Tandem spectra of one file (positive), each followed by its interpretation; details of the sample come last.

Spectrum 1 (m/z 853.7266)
81.074 55
135.116 51 C10H15+
184.072 60
239.241 46
301.254 47 C21H33O+
313.274 64 C19H37O3+
523.453 41
541.461 105
575.504 88
577.527 50
597.488 381 C37H66NaO4+
598.495 215 C37H67NaO4+•
599.489 54
603.542 58
613.487 48
615.495 64 C37H68NaO5+
675.535 50
799.526 58
853.730 999 C53H98NaO6+ precursor
Interpretation: C53H98NaO6+; most likely C53H98O6 as [M+Na]+. No structure assigned. It comes off at 10.2 min.

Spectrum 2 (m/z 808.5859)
146.982 182 C2H5NaO4P+
184.073 999
603.541 49
625.517 150
626.526 67 C35H74NNaO4P+
749.509 162 C41H75NaO8P+ (loss of C3H9N)
750.516 63
808.582 290 C44H84NNaO8P+ precursor
Interpretation: Best ion formula, uncertain: C44H84NNaO8P+. Another ion of the same compound would help confirm this. It comes off at 10.2 min.

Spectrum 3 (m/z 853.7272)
81.070 40 C6H9+
95.086 46 C7H11+
146.981 58
184.073 60 C9H12O4+•
239.239 32
261.220 34 C16H30NaO+
313.277 57
314.276 37
371.333 32
499.381 37
523.450 71 C34H60NaO2+
524.457 34
541.463 89 C36H61O3+
597.485 519 C37H66NaO4+
598.487 189
599.496 98
613.488 42
615.499 58
851.527 33
853.730 999 C53H98NaO6+ precursor
Interpretation: Best ion formula, uncertain: C53H98NaO6+. It comes off at 10.3 min.

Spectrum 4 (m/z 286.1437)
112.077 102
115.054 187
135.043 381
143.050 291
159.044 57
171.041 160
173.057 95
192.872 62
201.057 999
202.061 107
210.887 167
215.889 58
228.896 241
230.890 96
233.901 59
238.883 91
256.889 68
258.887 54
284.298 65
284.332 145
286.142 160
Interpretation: Ion formula C17H20NO3+; adduct and structure open. It comes off at 10.5 min.

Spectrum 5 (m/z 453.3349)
187.037 999 C9H8NaO3+
188.042 134
453.332 128 C28H46NaO3+ precursor
Interpretation: Best ion formula, uncertain: C28H46NaO3+. It comes off at 10.6 min.
Chance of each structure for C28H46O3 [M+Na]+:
Cc1c(O)cc2c(c1C=O)OC(C)(CCCC(C)CCCC(C)CCCC(C)C)CC2: 0.11
Cc1cc(O)c(C=O)c2c1OC(C)(CCCC(C)CCCC(C)CCCC(C)C)CC2: 0.10
CC(=O)c1c(O)ccc2c1OC(C)(CCCC(C)CCCC(C)CCCC(C)C)CC2: 0.06
CC(=O)c1cc2c(cc1O)OC(C)(CCCC(C)CCCC(C)CCCC(C)C)CC2: 0.04
none of these: 0.69

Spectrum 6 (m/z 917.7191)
157.123 17 C9H17O2+
175.135 15
319.227 65 C20H31O3+
320.224 22
337.271 13 C19H38NaO3+
447.298 14
597.492 15
599.502 18 C37H68NaO4+
600.502 22
603.537 21 C39H71O4+
604.529 22
615.507 16
616.502 14
637.479 57 C39H66NaO5+
638.483 27
737.522 16
917.719 999 C57H98NaO7+ precursor
Interpretation: Best ion formula, uncertain: C57H98NaO7+. It comes off at 11.2 min.

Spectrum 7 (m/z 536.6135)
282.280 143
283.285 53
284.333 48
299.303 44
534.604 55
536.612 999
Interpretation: Ion formula C37H78N+; adduct and structure open. This scan alone may not settle the call. It comes off at 11.4 min.

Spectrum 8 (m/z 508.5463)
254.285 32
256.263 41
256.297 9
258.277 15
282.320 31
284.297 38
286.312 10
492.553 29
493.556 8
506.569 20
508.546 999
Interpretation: Best ion formula, uncertain: C34H70NO+. It comes off at 11.9 min.

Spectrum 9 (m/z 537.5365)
281.296 178 C18H37N2+
282.280 999 C18H36NO+
283.283 228
299.306 260 C18H39N2O+
300.312 59
537.534 55 C34H69N2O2+ precursor
Interpretation: [M+H]+ of C34H68N2O2; a weak lead is N-[2-(hexadecanoylamino)ethyl]hexadecanamide, CCCCCCCCCCCCCCCC(=O)NCCNC(=O)CCCCCCCCCCCCCCC or something close to it. It comes off at 11.9 min.
Chance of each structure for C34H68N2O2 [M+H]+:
N-[2-(hexadecanoylamino)ethyl]hexadecanamide, CCCCCCCCCCCCCCCC(=O)NCCNC(=O)CCCCCCCCCCCCCCC: 0.68
none of these: 0.32

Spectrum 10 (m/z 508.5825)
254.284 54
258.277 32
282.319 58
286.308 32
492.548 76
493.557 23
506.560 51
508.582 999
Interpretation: Best ion formula, uncertain: C35H74N+. This scan alone may not settle the call. It comes off at 12.8 min.

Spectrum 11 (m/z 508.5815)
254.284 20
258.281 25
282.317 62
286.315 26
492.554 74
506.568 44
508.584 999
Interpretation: C35H74N+; most likely C35H74N as [M]+. No structure assigned. It comes off at 12.9 min.

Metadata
Source given for the study: food metagenome
Instrument: maXis
Material: food
Method: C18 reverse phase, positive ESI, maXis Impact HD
Extract: ethanol-water
Study: GFOP - Food - Plate1-26;28
MassIVE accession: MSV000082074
